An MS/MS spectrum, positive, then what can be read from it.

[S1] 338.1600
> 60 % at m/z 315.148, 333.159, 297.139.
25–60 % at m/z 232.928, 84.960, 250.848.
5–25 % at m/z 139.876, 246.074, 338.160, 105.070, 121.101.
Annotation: Fragments with one fitting formula: 121.101 C9H13+, 105.070 C8H9+. Formula: undetermined. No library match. Eluted at 316 s.

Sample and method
Sample origin: Mus musculus
Acquired on: Q Exactive
Preparation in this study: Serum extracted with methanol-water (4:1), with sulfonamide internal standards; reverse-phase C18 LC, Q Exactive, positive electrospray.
Sample metadata: treatment: control (no sleep deprivation); method: C18 reverse phase, positive mode, Q Exactive; extract: methanol-water (4:1); health: healthy; material: serum; strain: C57BL/6N
Study: ONR Primary - plasma
Tags: sleep, GNPS, plasma, metabolomics
